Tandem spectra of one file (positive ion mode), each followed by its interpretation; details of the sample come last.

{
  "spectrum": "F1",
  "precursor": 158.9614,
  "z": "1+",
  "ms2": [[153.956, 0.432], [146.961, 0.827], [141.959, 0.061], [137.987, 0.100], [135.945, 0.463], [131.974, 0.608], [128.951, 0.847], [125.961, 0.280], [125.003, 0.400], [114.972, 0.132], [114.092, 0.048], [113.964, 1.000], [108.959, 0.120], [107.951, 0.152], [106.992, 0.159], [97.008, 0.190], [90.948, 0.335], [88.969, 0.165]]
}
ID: Reads as inorganic or metal-containing ion. Retention 63 s.

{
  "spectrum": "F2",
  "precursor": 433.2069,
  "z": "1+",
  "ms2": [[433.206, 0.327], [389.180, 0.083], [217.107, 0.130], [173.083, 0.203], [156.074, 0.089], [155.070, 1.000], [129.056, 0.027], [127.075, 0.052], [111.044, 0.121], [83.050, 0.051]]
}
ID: Tentatively 1,4,7,14,17,20-hexaoxacyclohexacosane-8,13,21,26-tetrone, O=C1CCCCC(=O)OCCOCCOC(=O)CCCCC(=O)OCCOCCO1 (C20H32O10, [M+H]+). Retention 64 s.
Peak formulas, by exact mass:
m/z 83.050 C5H7O+
m/z 111.044 C6H7O2+
m/z 127.075 C7H11O2+
m/z 155.070 C8H11O3+
m/z 217.107 C10H17O5+
m/z 433.206 precursor
Structure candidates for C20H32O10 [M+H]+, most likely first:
67% 1,4,7,14,17,20-hexaoxacyclohexacosane-8,13,21,26-tetrone, O=C1CCCCC(=O)OCCOCCOC(=O)CCCCC(=O)OCCOCCO1
33% something else

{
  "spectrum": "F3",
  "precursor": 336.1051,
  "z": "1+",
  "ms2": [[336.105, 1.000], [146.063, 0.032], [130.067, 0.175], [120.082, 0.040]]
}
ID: The ion is C14H19NNaO7+. This ion alone may not settle the call. Retention 64 s.

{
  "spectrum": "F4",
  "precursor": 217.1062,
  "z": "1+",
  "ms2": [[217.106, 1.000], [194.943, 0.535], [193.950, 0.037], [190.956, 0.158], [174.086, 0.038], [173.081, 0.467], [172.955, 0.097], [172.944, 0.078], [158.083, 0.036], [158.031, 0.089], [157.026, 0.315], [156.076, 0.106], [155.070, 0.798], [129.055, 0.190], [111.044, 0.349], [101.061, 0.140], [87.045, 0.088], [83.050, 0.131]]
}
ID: Fragments with one fitting formula: 129.055 C6H9O3+, 111.044 C6H7O2+, 83.050 C5H7O+. Retention 64 s.

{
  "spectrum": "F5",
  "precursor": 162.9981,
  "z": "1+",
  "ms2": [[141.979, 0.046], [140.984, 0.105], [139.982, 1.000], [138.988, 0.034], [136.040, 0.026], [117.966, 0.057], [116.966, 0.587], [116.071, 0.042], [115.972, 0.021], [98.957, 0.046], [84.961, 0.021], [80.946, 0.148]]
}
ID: Reads as inorganic or metal-containing ion. Retention 65 s.

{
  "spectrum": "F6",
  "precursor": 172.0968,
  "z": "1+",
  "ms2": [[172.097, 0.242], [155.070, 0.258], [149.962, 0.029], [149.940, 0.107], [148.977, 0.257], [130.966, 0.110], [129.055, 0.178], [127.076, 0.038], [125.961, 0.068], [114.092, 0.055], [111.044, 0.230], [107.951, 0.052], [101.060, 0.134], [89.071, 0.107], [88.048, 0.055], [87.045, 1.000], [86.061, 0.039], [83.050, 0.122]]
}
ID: Best ion formula, uncertain: C8H14NO3+. Possibly formed in the source. Retention 65 s.
Peak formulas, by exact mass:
m/z 83.050 C5H7O+ loss of C3H7NO2
m/z 87.045 C4H7O2+ loss of C4H7NO
m/z 101.060 C5H9O2+ loss of C3H5NO
m/z 111.044 C6H7O2+ loss of C2H7NO
m/z 114.092 C6H12NO+ loss of C2H2O2
m/z 129.055 C6H9O3+ loss of C2H5N
m/z 155.070 C8H11O3+ loss of NH3
m/z 172.097 precursor

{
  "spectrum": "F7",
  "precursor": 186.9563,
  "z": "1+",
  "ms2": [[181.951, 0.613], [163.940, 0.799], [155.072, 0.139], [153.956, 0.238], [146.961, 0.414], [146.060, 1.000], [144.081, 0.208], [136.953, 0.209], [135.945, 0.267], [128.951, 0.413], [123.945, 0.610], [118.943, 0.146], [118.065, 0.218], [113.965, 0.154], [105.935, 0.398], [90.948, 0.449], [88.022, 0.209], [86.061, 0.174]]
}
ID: Reads as inorganic or metal-containing ion. Retention 66 s.

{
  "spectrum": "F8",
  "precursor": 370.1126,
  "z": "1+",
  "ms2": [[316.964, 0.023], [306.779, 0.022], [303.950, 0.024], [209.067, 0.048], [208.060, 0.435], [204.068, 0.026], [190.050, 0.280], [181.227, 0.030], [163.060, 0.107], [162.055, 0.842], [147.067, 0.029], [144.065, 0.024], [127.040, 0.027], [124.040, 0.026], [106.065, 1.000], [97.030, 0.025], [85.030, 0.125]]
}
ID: C16H20NO9+; most likely C16H19NO9 as [M+H]+. No structure assigned. Retention 67 s.
Peak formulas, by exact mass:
m/z 106.065 C7H8N+
m/z 162.055 C9H8NO2+
m/z 190.050 C10H8NO3+
m/z 208.060 C10H10NO4+

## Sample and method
Sample origin: Zea mays
MS platform: Q-Exactive
Run details: method: Q-Exactive LC-MS/MS
Title: 3D-Maize I
MassIVE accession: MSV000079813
